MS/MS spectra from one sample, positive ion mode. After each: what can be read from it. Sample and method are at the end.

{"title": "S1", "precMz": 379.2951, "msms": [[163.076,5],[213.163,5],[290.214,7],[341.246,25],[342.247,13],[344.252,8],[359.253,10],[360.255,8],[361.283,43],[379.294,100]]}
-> Best ion formula, uncertain: C22H39N2O3+. This scan alone may not settle the call. Retention time: 5.1 min.

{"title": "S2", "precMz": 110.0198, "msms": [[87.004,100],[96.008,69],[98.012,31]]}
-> Likely magnesium adduct ion: MgC2H7O2Na+. This scan alone may not settle the call. Retention time: 6.5 min.

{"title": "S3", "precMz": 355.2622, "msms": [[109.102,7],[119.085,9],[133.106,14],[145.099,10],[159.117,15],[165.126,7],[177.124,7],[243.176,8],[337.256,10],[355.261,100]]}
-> Best ion formula, uncertain: C24H35O2+. Retention time: 5.0 min.

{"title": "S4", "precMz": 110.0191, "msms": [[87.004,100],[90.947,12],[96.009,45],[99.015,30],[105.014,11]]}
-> Likely magnesium adduct ion: MgC2H7O2Na+. This scan alone may not settle the call. Retention time: 6.3 min.

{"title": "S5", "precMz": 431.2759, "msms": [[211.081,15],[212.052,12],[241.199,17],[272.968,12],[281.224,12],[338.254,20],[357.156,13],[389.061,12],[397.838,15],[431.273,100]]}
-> Best ion formula, uncertain: C24H40NaO5+. This ion alone may not settle the call. Retention time: 5.2 min.

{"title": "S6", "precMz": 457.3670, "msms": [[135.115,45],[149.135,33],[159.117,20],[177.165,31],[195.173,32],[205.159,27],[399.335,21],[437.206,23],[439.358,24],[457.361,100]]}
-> Neutral losses: H2O to 439.358. Formula: undetermined. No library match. Retention time: 7.1 min.

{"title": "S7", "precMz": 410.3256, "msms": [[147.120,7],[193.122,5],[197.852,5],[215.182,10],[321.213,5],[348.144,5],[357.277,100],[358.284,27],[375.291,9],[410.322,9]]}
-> [M+NH4]+ of C24H40O4; a weak lead is ChenoDeoxyCholic acid, CC(CCC(=O)O)C1CCC2C3C(O)CC4CC(O)CCC4(C)C3CCC12C or something close to it. Likely class: Steroids and steroid derivatives. Retention time: 6.7 min.
Possible structures for C24H40O4 [M+NH4]+ (probability): ChenoDeoxyCholic acid, CC(CCC(=O)O)C1CCC2C3C(O)CC4CC(O)CCC4(C)C3CCC12C: 10%; Hyodeoxycholic acid, CC(CCC(=O)O)C1CCC2C3CC(O)C4CC(O)CCC4(C)C3CCC12C: 7%; Deoxycholic acid, CC(CCC(=O)O)C1CCC2C3CCC4CC(O)CCC4(C)C3CC(O)C12C: 4%; not listed: 79%
Peak formulas, by exact mass: 193.122 C12H17O2+; 357.277 C24H37O2+ (loss of 2 H2O + NH3); 358.284 C24H38O2+•; 410.322 precursor

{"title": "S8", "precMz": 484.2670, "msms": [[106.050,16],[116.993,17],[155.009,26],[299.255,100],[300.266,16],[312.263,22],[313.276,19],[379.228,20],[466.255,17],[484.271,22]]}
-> Likely the lipid LPS 15:0 (C21H42NO9P, [M+H]+). Retention time: 6.9 min.
Peak formulas, by exact mass: 106.050 C3H8NO3+; 155.009 C3H8O5P+; 299.255 C18H35O3+ (loss of C3H8NO6P); 466.255 C21H41NO8P+ (loss of H2O); 484.271 precursor

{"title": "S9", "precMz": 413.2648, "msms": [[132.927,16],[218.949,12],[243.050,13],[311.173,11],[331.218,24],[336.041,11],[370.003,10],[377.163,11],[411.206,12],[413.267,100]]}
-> Composition C24H38NaO4+; not identified further. This ion alone may not settle the call. Retention time: 6.2 min.

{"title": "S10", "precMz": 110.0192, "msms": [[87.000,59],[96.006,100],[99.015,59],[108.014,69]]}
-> Likely magnesium adduct ion: MgC2H7O2Na+. This scan alone may not settle the call. Retention time: 5.9 min.

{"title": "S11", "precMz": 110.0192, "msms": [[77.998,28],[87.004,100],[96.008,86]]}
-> Likely magnesium adduct ion: MgC2H7O2Na+. This scan alone may not settle the call. Retention time: 6.4 min.

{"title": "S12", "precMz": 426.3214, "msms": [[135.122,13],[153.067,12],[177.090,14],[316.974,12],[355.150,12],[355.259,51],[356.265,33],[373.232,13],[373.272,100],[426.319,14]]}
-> [M+NH4]+ of C24H40O5; a weak lead is cholic acid, CC(CCC(=O)O)C1CCC2C3C(O)CC4CC(O)CCC4(C)C3CC(O)C12C or something close to it. Much of the strong signal is not assigned to this ion. Retention time: 5.6 min.

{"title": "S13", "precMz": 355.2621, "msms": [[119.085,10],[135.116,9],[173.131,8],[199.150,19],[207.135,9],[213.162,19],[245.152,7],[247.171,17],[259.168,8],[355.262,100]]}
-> Best ion formula, uncertain: C24H35O2+. Retention time: 5.6 min.

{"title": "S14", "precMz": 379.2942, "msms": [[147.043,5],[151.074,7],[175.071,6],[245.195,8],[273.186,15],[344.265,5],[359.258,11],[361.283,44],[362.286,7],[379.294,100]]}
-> Best ion formula, uncertain: C22H39N2O3+. This scan alone may not settle the call. Retention time: 5.0 min.

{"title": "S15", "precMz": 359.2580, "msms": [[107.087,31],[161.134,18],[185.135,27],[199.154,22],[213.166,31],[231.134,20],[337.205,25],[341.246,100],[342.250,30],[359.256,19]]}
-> Composition C23H35O3+; not identified further. Much of the strong signal is not assigned to this ion. Retention time: 5.1 min.

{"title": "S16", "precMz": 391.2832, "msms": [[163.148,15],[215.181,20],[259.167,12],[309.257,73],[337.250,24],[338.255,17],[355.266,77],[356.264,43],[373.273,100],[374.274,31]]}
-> Composition C24H39O4+; not identified further. This scan alone may not settle the call. Retention time: 6.2 min.

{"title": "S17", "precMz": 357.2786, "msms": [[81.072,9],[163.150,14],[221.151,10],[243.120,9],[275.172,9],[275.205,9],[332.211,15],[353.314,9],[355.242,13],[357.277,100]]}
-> Composition C24H37O2+; not identified further. This scan alone may not settle the call. Retention time: 5.8 min.

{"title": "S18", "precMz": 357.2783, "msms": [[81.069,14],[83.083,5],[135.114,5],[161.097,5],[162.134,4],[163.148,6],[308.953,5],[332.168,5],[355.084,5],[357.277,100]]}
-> Best ion formula, uncertain: C24H37O2+. Retention time: 5.8 min.

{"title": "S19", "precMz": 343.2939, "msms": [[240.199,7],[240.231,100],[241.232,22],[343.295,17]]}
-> Best ion formula, uncertain: C19H39N2O3+. Likely class: Carboxylic acids and derivatives. This scan alone may not settle the call. Retention time: 5.6 min.
Peak formulas, by exact mass: 240.231 C15H30NO+ (loss of C4H9NO2); 343.295 precursor

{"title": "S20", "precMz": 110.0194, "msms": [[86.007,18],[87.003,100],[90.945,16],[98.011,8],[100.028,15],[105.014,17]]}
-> Likely magnesium adduct ion: MgC2H7O2Na+. This scan alone may not settle the call. Retention time: 5.7 min.

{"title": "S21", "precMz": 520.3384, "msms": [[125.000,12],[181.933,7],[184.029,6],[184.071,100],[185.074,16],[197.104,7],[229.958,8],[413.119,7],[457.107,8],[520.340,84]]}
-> Composition C26H51NO7P+; not identified further. This scan alone may not settle the call. Retention time: 7.1 min.

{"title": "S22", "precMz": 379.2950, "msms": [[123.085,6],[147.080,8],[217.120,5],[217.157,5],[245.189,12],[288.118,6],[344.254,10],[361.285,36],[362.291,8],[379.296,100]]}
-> Best ion formula, uncertain: C22H39N2O3+. Retention time: 5.0 min.
Peak formulas, by exact mass: 147.080 C10H11O+; 217.157 C15H21O+ (loss of C7H18N2O2); 245.189 C17H25O+ (loss of C5H14N2O2); 361.285 C22H37N2O2+ (loss of H2O); 362.291 C22H38N2O2+•; 379.296 precursor

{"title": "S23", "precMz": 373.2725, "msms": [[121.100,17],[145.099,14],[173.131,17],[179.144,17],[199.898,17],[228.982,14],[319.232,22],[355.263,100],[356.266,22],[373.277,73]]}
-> Ranked ion formulas (unconfirmed): C24H37O3+ (40% of fragment height). If C24H37O3+: fragments: 355.263 C24H35O2+, 179.144 C12H19O+, 173.131 C13H17+, 121.100 C9H13+. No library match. Retention time: 5.0 min.

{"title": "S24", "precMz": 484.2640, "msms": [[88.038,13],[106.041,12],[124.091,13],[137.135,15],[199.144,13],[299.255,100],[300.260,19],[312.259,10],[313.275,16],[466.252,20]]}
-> Likely the lipid LPS 15:0 (C21H42NO9P, [M+H]+). Retention time: 7.0 min.
Peak formulas, by exact mass: 299.255 C18H35O3+ (loss of C3H8NO6P); 313.275 C19H37O3+ (loss of C2H6NO6P); 466.252 C21H41NO8P+ (loss of H2O)

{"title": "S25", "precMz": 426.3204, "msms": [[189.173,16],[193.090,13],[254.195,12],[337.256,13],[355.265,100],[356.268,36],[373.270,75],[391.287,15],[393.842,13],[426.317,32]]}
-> Composition C24H44NO5+; not identified further. This scan alone may not settle the call. Retention time: 5.6 min.

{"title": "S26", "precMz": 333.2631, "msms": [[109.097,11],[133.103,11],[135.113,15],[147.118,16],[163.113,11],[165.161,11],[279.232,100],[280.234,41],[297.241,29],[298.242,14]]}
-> Likely formula C18H36O5 ([M+H]+, ion C18H37O5+). Retention time: 5.8 min.
Possible structures for C18H36O5 [M+H]+ (probability): Isophloionolic acid, O=C(O)CCCCCCCC(O)C(O)CCCCCCCCO: 5%; 9,10,13-trihydroxystearic acid, CCCCCC(O)CCC(O)C(O)CCCCCCCC(=O)O: 4%; 10,13,16-trihydroxyoctadecanoic acid, CCC(O)CCC(O)CCC(O)CCCCCCCCC(=O)O: 3%; not listed: 88%
Peak formulas, by exact mass: 279.232 C18H31O2+ (loss of 3 H2O); 297.241 C18H33O3+ (loss of 2 H2O)

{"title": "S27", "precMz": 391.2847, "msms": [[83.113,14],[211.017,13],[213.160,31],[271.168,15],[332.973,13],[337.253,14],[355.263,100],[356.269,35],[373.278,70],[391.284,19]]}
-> Composition C24H39O4+; not identified further. Retention time: 5.6 min.

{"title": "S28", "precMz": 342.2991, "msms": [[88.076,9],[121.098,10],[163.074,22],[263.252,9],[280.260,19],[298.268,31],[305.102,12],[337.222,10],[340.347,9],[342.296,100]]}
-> Best ion formula, uncertain: C20H40NO3+. Retention time: 7.0 min.

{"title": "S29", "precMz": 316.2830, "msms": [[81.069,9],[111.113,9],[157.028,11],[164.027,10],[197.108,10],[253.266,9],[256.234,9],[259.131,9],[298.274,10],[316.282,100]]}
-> Best ion formula, uncertain: C18H38NO3+. Retention time: 6.3 min.

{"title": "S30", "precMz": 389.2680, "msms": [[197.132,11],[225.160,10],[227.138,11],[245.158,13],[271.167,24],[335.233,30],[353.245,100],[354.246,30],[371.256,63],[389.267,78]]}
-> Likely 7-Ketodeoxycholic acid, CC(CCC(=O)O)C1CCC2C3C(=O)CC4CC(O)CCC4(C)C3CC(O)C12C or a close isomer (C24H38O5, [M+H-H2O]+). Likely class: Steroids and steroid derivatives. Retention time: 5.1 min.
Possible structures (probability): 7-Ketodeoxycholic acid, CC(CCC(=O)O)C1CCC2C3C(=O)CC4CC(O)CCC4(C)C3CC(O)C12C as [M+H-H2O]+: 41%; CC(CCC(=O)O)C1CCC2C3=CCC4CC(O)CCC4(C)C3=CC(O)C21C as [M+H]+: 4%; not listed: 55%
Peak formulas, by exact mass: 197.132 C15H17+ (loss of C9H20O4); 271.167 C18H23O2+ (loss of C6H14O2); 335.233 C24H31O+ (loss of 3 H2O); 353.245 C24H33O2+ (loss of 2 H2O); 371.256 C24H35O3+ (loss of H2O); 389.267 precursor

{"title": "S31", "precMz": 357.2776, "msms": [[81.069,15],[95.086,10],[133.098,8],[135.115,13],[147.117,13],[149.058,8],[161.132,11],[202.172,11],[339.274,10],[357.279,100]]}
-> Best ion formula, uncertain: C24H37O2+. Retention time: 5.8 min.

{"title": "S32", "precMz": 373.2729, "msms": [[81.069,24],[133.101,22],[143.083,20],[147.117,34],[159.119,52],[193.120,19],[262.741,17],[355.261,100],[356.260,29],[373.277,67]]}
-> Neutral losses: H2O to 355.261. Formula: undetermined. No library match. Retention time: 5.1 min.

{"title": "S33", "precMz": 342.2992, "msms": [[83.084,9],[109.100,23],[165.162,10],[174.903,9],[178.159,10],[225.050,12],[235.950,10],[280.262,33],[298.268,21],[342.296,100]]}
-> Composition C20H40NO3+; not identified further. Retention time: 6.9 min.

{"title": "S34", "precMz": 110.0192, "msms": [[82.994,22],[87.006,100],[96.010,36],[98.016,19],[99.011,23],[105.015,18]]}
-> Likely magnesium adduct ion: MgC2H7O2Na+. Retention time: 6.2 min.

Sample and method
MS platform: maXis
Run type: pooled QC
Dataset: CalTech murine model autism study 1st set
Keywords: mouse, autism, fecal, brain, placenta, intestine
